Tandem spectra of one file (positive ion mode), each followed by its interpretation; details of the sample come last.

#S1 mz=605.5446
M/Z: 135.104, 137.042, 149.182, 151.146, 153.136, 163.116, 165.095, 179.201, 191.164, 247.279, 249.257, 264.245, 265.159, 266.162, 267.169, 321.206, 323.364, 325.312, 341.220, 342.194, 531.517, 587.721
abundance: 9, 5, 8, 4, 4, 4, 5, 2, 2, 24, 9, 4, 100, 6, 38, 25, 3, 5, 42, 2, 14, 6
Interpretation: Composition C39H73O4+; not identified further. A better scan would help confirm this. Retention time: 3784 s.

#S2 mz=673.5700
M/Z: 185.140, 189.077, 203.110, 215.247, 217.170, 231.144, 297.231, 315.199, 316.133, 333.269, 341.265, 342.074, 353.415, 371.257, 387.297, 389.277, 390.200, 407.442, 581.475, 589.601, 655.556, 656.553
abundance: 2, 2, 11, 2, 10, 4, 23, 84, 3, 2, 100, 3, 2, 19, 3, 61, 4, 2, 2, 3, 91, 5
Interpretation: Best ion formula, uncertain: C43H77O5+. Some main peaks are unassigned, so the spectrum may be mixed. Retention time: 3759 s.

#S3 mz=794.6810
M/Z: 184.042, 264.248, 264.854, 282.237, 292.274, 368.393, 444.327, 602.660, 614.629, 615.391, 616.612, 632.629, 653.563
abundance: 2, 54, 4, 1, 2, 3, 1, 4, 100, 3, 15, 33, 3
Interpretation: Composition C48H92NO7+; not identified further. A better scan would help confirm this. Retention time: 3771 s.

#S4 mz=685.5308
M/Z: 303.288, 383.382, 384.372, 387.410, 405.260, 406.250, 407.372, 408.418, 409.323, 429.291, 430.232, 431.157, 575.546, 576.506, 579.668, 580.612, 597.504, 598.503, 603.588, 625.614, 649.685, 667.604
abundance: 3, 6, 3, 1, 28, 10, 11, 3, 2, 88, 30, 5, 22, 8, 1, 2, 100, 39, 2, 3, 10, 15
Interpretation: Composition C41H74NaO6+; not identified further. A better scan would help confirm this. Retention time: 3783 s.

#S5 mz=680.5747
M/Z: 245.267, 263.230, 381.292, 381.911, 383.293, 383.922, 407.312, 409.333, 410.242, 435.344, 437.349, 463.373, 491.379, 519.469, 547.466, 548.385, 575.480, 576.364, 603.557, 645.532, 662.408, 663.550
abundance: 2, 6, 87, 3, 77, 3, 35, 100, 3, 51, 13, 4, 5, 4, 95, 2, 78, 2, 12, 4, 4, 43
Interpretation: Best ion formula, uncertain: C41H78NO6+. Some main peaks are unassigned, so the spectrum may be mixed. Retention time: 3757 s.

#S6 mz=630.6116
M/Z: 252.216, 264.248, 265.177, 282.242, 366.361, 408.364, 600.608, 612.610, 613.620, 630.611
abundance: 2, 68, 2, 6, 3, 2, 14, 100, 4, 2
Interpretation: Composition C42H80NO2+; not identified further. A better scan would help confirm this. Retention time: 3787 s.

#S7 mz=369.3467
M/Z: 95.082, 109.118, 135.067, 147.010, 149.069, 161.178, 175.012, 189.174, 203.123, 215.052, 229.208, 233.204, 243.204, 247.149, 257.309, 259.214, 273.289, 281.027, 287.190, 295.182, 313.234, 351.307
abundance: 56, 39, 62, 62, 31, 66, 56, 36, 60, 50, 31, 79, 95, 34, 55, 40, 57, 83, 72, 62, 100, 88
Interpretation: Best ion formula, uncertain: C27H45+. May be an in-source fragment. Some main peaks are unassigned, so the spectrum may be mixed. Retention time: 3774 s.

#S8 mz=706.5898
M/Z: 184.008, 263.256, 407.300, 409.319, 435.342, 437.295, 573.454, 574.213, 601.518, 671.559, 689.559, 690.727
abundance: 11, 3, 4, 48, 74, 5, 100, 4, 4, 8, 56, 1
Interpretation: Composition C43H80NO6+; not identified further. A better scan would help confirm this. Some main peaks are unassigned, so the spectrum may be mixed. Retention time: 3781 s.

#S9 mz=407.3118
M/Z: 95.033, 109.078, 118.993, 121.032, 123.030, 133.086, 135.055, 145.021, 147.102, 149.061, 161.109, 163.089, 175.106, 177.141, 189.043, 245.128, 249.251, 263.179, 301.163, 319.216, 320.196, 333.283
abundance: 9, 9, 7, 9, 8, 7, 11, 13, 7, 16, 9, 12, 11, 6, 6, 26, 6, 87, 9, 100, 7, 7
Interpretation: Composition C25H43O4+; not identified further. A better scan would help confirm this. Some main peaks are unassigned, so the spectrum may be mixed. Retention time: 3782 s.

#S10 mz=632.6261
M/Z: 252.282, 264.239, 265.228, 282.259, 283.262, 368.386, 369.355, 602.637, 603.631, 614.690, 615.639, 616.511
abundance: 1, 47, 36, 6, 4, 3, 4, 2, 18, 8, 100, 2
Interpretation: Composition C42H82NO2+; not identified further. A better scan would help confirm this. Some main peaks are unassigned, so the spectrum may be mixed. Retention time: 3777 s.

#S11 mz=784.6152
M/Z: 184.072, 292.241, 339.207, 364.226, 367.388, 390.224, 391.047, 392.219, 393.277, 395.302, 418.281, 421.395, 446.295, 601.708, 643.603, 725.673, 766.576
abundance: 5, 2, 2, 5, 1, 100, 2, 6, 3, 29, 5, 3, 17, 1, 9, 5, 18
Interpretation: Composition C45H87NO7P+; not identified further. A better scan would help confirm this. Retention time: 3785 s.

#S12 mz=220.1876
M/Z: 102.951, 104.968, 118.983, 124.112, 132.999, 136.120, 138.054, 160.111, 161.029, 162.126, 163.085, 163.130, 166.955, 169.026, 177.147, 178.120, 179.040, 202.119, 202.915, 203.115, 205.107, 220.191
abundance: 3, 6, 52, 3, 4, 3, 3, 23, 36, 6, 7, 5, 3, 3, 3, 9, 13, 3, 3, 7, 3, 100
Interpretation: Not annotated. Retention time: 3775 s.

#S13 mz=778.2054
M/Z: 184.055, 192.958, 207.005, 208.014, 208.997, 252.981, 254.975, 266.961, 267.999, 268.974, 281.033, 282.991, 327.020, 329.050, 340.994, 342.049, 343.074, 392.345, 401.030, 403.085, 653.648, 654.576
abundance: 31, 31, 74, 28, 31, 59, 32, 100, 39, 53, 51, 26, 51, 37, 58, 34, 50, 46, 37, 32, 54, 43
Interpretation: Likely siloxane background ion. A better scan would help confirm this. Retention time: 3787 s.

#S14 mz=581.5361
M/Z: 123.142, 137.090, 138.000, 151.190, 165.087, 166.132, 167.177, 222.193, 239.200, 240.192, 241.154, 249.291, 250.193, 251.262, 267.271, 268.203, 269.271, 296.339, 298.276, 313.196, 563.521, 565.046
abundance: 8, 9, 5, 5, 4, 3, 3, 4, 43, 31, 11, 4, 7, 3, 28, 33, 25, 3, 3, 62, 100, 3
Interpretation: Best ion formula, uncertain: C37H71O4+. The selected precursor is its M+2 isotope peak. Retention time: 3767 s.

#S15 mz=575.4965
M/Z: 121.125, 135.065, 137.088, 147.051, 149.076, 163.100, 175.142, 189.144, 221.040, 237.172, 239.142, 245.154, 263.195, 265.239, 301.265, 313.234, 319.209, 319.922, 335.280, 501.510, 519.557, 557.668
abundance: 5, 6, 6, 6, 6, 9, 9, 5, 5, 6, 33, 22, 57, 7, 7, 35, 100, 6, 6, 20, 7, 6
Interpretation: Composition C37H67O4+; not identified further. A better scan would help confirm this. Retention time: 3777 s.

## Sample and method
Source: Mus musculus
Method: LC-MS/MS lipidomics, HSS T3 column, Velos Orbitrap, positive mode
Strain: C57BL/6J
Material: lung
Data set: Lipidomics reveals dramatic lipid compositional changes in the maturing postnatal lung
